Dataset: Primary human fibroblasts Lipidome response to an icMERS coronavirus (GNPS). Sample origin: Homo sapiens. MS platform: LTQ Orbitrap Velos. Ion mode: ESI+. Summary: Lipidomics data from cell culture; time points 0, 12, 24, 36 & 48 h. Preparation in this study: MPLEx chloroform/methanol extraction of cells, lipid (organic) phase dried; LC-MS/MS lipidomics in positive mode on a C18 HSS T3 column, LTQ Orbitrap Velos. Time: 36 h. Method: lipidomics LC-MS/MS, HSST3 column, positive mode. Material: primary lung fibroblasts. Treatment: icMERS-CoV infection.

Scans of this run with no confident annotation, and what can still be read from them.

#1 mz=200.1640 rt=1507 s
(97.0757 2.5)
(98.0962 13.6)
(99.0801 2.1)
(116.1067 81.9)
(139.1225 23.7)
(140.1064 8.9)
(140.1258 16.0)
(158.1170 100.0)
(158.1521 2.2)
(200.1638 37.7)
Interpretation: Ion C11H22NO2+, likely [M+H]+ of C11H21NO2; structure open. (p = 0.74).
Peak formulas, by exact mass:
  98.0962 = C6H12N+
  116.1067 = C6H14NO+ loss of C5H8O
  140.1064 = C8H14NO+ loss of C3H8O
  158.1170 = C8H16NO2+ loss of C3H6
  200.1638 = precursor

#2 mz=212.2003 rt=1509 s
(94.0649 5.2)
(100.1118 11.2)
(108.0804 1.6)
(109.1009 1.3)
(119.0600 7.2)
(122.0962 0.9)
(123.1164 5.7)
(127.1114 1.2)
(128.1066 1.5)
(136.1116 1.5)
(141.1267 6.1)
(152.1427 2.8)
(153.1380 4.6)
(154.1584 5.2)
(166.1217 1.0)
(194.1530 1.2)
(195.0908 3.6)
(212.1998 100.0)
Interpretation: Ion C13H26NO+, likely [M+H]+ of C13H25NO; structure open. (p = 0.75).
Peak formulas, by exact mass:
  94.0649 = C6H8N+
  100.1118 = C6H14N+
  108.0804 = C7H10N+
  109.1009 = C8H13+
  123.1164 = C9H15+ loss of C4H11NO
  127.1114 = C8H15O+ loss of C5H11N
  128.1066 = C7H14NO+ loss of C6H12
  141.1267 = C9H17O+ loss of C4H9N
  152.1427 = C10H18N+ loss of C3H8O
  154.1584 = C10H20N+ loss of C3H6O
  212.1998 = precursor

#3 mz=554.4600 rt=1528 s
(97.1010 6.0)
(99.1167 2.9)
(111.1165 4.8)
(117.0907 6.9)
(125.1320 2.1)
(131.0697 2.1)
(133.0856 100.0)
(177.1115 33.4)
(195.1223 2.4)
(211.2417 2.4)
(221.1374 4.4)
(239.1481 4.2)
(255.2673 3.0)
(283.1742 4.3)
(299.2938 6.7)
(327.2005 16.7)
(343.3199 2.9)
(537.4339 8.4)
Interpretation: [M+NH4]+ of C29H60O8; a weak lead is CCCCCCCCCCCCCCCOCCOCCOCCOCCOCCOCCOCCO or something close to it. (p = 0.53).
Structure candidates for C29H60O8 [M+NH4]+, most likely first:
  CCCCCCCCCCCCCCCOCCOCCOCCOCCOCCOCCOCCO (53%)
  other (47%)
Peak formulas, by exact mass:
  97.1010 = C7H13+
  111.1165 = C8H15+
  117.0907 = C6H13O2+
  239.1481 = C10H23O6+
  283.1742 = C12H27O7+
  299.2938 = C19H39O2+
  327.2005 = C14H31O8+
  537.4339 = C29H61O8+ loss of NH3

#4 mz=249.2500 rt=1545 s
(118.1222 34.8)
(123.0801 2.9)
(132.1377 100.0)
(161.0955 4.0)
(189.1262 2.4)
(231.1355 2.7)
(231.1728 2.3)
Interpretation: No annotation.

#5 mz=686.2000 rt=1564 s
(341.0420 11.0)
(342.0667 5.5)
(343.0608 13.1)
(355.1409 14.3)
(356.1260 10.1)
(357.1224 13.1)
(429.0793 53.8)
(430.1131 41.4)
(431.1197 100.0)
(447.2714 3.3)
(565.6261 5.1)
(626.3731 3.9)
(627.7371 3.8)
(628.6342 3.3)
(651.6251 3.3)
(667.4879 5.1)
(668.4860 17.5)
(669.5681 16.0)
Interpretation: Reads as siloxane background ion. A better scan would help confirm this. (p = 0.93)

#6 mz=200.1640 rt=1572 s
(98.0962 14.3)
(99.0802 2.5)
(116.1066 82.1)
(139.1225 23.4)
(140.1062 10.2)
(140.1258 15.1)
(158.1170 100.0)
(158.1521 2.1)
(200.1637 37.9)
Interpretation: Ion C11H22NO2+, likely [M+H]+ of C11H21NO2; structure open. (p = 0.74).
Peak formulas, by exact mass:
  98.0962 = C6H12N+
  116.1066 = C6H14NO+ loss of C5H8O
  140.1062 = C8H14NO+ loss of C3H8O
  158.1170 = C8H16NO2+ loss of C3H6
  200.1637 = precursor

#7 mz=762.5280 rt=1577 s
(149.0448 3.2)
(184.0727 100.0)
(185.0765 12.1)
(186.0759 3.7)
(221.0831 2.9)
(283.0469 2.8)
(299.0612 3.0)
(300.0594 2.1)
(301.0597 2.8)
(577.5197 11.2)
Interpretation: Ion C40H77NO10P+, likely [M+H]+ of C40H76NO10P; structure open. Class: Glycerophospholipids. (p = 0.94).
Peak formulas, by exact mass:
  184.0727 = C5H15NO4P+
  577.5197 = C37H69O4+

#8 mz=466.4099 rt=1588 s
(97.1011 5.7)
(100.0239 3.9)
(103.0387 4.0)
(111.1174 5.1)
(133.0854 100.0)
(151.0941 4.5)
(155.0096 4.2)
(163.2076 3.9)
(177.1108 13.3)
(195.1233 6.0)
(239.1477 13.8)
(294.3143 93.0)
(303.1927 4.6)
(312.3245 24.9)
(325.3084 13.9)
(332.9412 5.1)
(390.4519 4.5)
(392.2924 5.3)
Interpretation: Candidate ion formulas, none certain: C29H53N3Na+ (score 0.15, explains 43%). Small ions: 111.1174 C8H15+, 97.1011 C7H13+.

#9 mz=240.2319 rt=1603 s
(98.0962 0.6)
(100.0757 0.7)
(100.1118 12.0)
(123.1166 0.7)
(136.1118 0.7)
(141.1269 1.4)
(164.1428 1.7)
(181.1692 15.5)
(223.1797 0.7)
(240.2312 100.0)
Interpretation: Best ion formula, uncertain: C15H30NO+.

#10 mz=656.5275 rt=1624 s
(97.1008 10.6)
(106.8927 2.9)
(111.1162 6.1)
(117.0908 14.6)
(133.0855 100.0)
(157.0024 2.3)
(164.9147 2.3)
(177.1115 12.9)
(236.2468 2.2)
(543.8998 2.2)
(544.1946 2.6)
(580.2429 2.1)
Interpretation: [M+NH4]+ of C34H70O10; a weak lead is CCCCCCCCCCCCCCCCOCCOCCOCCOCCOCCOCCOCCOCCOCCO or something close to it. Class: Organooxygen compounds. (p = 0.52).
Structure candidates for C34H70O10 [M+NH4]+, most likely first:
  CCCCCCCCCCCCCCCCOCCOCCOCCOCCOCCOCCOCCOCCOCCO (36%)
  other (64%)
Peak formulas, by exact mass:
  97.1008 = C7H13+
  111.1162 = C8H15+
  117.0908 = C6H13O2+

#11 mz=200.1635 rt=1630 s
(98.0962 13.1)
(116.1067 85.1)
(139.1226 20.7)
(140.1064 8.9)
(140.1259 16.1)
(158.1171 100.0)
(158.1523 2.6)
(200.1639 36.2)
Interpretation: Ion C11H22NO2+, likely [M+H]+ of C11H21NO2; structure open. (p = 0.74).
Peak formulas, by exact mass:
  98.0962 = C6H12N+
  116.1067 = C6H14NO+ loss of C5H8O
  140.1064 = C8H14NO+ loss of C3H8O
  158.1171 = C8H16NO2+ loss of C3H6
  200.1639 = precursor

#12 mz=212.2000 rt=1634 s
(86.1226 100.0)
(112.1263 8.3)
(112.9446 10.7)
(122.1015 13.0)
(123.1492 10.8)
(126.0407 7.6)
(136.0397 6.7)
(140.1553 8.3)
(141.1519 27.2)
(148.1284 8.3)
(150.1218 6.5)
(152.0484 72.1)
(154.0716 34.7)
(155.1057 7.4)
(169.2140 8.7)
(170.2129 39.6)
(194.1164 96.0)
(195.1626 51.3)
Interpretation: Best ion formula, uncertain: C13H26NO+. Some main peaks are unassigned, so the spectrum may be mixed.

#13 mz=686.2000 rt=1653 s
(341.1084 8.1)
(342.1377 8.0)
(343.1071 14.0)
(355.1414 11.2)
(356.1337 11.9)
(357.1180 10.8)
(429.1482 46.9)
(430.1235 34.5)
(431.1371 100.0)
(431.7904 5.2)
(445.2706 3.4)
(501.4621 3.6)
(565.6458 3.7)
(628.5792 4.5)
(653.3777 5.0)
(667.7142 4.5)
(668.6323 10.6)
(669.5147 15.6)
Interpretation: Reads as siloxane background ion. A better scan would help confirm this. (p = 0.93)

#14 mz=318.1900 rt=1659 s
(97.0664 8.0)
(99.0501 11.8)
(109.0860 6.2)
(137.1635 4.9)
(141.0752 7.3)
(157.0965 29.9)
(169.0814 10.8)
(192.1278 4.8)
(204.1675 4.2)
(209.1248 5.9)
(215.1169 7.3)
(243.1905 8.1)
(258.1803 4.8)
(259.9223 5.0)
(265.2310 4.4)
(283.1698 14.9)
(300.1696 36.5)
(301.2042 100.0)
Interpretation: The ion is C15H28NO6+. A better scan would help confirm this. Some main peaks are unassigned, so the spectrum may be mixed.

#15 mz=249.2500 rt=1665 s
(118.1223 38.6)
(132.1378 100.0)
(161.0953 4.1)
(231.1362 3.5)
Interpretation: Not annotated.

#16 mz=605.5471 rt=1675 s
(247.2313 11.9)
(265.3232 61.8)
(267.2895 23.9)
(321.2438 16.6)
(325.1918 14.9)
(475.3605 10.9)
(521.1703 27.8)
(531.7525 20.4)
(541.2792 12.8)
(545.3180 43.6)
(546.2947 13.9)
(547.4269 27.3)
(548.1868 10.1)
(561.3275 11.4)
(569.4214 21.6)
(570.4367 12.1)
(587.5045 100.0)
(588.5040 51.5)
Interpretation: The ion is C39H73O4+. A better scan would help confirm this.

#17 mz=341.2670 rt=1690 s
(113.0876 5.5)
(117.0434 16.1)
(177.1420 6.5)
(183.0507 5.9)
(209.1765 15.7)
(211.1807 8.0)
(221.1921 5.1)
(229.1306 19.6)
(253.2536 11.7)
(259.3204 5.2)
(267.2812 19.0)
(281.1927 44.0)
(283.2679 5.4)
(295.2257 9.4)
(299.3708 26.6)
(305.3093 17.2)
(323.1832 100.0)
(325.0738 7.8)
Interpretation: The ion is C20H37O4+. Another ion of the same compound would help confirm this. Some main peaks are unassigned, so the spectrum may be mixed.

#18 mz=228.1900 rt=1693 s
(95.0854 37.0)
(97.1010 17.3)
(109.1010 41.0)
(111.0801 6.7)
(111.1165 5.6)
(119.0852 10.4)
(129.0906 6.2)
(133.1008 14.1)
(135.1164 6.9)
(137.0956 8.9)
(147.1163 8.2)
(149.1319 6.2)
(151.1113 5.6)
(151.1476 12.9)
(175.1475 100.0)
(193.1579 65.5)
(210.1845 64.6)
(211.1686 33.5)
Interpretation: Unassigned.

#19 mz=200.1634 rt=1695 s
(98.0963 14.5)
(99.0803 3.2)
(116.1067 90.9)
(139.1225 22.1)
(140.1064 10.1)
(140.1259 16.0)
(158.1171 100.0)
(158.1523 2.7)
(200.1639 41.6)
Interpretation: Ion C11H22NO2+, likely [M+H]+ of C11H21NO2; structure open. (p = 0.74).
Peak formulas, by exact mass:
  98.0963 = C6H12N+
  116.1067 = C6H14NO+ loss of C5H8O
  140.1064 = C8H14NO+ loss of C3H8O
  158.1171 = C8H16NO2+ loss of C3H6
  200.1639 = precursor

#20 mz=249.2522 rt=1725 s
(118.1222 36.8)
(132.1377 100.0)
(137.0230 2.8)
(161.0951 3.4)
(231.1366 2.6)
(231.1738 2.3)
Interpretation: Small ions: 132.1377 C7H18NO+, 118.1222 C6H16NO+.

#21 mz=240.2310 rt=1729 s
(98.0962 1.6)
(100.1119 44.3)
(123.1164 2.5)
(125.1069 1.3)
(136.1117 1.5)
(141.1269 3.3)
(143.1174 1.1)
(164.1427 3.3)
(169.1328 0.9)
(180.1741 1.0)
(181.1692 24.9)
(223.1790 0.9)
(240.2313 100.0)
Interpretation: Best ion formula, uncertain: C15H30NO+. (p = 0.64).
Peak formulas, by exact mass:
  100.1119 = C6H14N+
  123.1164 = C9H15+
  141.1269 = C9H17O+ loss of C6H13N
  240.2313 = precursor

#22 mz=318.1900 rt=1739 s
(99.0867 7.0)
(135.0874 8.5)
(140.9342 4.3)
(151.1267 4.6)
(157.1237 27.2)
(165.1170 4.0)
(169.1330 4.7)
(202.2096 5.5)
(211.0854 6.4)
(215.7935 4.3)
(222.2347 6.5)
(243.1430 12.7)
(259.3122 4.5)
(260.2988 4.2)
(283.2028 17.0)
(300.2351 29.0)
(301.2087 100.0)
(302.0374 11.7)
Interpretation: The ion is C15H28NO6+. A better scan would help confirm this. Some main peaks are unassigned, so the spectrum may be mixed.

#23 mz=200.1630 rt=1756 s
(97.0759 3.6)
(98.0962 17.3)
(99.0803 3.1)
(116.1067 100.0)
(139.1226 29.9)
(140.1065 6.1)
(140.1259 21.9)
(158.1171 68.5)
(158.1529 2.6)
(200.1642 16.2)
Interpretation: Ion C11H22NO2+, likely [M+H]+ of C11H21NO2; structure open. (p = 0.74).
Peak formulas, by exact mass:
  98.0962 = C6H12N+
  116.1067 = C6H14NO+ loss of C5H8O
  140.1065 = C8H14NO+ loss of C3H8O
  158.1171 = C8H16NO2+ loss of C3H6
  200.1642 = precursor

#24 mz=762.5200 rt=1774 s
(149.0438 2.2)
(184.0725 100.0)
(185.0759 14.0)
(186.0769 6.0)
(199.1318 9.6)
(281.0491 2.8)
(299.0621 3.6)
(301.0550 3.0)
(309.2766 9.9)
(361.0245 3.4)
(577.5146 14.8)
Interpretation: Ion C40H77NO10P+, likely [M+H]+ of C40H76NO10P; structure open. Class: Glycerophospholipids. (p = 0.91).
Peak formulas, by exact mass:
  184.0725 = C5H15NO4P+
  199.1318 = C11H19O3+
  309.2766 = C20H37O2+
  577.5146 = C37H69O4+

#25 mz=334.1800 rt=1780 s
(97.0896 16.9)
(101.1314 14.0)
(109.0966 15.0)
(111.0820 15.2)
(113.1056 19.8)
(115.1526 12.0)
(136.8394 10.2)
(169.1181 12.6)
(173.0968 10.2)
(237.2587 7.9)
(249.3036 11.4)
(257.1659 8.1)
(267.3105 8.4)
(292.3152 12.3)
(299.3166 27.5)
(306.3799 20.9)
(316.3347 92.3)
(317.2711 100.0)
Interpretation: Small ions: 113.1056 C6H13N2+, 101.1314 C7H17+.
